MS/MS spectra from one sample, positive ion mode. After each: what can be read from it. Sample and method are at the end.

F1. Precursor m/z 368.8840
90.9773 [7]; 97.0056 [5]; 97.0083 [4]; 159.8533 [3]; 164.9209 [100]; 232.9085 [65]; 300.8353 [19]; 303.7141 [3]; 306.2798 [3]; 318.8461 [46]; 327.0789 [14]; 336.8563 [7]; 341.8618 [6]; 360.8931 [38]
Reads as inorganic or metal-containing ion. (p = 0.80) The spectrum may be mixed. Elutes at 2011 s. CE 27.5.

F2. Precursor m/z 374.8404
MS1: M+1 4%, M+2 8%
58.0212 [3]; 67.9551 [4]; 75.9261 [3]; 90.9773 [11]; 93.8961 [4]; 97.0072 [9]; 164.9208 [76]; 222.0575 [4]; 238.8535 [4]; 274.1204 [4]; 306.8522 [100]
Reads as inorganic or metal-containing ion. (p = 0.80). Elutes at 2012 s. CE 27.5.

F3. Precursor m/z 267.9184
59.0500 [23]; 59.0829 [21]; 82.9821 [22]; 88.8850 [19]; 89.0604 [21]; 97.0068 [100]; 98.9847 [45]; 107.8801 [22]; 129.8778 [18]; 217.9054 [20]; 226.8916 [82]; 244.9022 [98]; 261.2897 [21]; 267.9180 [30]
Reads as inorganic or metal-containing ion. This scan alone may not settle the call. (p = 0.78) The spectrum may be mixed. Elutes at 2012 s. CE 27.5.

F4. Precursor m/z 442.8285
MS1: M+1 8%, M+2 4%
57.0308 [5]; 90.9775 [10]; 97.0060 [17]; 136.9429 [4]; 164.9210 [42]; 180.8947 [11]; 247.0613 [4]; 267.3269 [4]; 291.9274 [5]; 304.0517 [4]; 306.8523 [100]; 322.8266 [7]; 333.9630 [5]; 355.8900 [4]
Reads as inorganic or metal-containing ion. (p = 0.80). Elutes at 2012 s. CE 27.5.

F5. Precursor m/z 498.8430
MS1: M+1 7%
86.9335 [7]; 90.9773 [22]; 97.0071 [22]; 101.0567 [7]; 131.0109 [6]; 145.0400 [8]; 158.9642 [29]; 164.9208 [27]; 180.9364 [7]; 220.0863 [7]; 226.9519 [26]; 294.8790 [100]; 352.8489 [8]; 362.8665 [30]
Reads as inorganic or metal-containing ion. (p = 0.80). Elutes at 2012 s. CE 27.5.

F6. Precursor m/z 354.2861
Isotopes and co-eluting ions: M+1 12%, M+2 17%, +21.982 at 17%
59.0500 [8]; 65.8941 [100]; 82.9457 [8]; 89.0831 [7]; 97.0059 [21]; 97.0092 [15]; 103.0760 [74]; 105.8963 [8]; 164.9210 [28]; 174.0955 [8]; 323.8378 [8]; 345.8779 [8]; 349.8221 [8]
Tentative composition C17H40NO6+. This scan alone may not settle the call. Some main peaks are unassigned, so the spectrum may be mixed. Elutes at 2013 s. CE 27.5.

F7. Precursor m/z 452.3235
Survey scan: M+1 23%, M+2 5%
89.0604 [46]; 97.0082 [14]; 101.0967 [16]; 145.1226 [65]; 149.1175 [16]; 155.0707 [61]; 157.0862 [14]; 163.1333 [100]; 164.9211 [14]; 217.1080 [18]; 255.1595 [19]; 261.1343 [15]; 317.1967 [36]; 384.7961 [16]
Tentatively Bis[2-(2-butoxyethoxy)ethyl] hexandioate, CCCCOCCOCCOC(=O)CCCCC(=O)OCCOCCOCCCC (C22H42O8, [M+NH4]+). (p = 0.68). Elutes at 2013 s. CE 27.5.
Peaks: m/z 217.1080 C10H17O5+ | m/z 163.1333 C8H19O3+ | m/z 157.0862 C8H13O3+ | m/z 155.0707 C8H11O3+ | m/z 149.1175 C7H17O3+ | m/z 145.1226 C8H17O2+ | m/z 101.0967 C6H13O+ | m/z 89.0604 C4H9O2+
Ranked candidates for C22H42O8 [M+NH4]+: 0.68 Bis[2-(2-butoxyethoxy)ethyl] hexandioate, CCCCOCCOCCOC(=O)CCCCC(=O)OCCOCCOCCCC | 0.32 not listed

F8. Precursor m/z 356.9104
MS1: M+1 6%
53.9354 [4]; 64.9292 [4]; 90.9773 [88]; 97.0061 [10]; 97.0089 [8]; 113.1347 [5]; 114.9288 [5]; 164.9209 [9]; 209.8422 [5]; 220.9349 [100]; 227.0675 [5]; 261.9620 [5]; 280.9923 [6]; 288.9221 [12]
Reads as inorganic or metal-containing ion. This scan alone may not settle the call. (p = 0.78). Elutes at 2014 s. CE 27.5.

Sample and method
Sample origin: Homo sapiens
MS platform: Thermo Q Exactive Orbitrap
This injection: time: day 19; material: Adipocyte spheroids; method: ACN phase; reversed phase C18; positive mode; treatment: adipogenic differentiation cocktail; extract: ACN phase; strain: TERT-hWA
Dataset: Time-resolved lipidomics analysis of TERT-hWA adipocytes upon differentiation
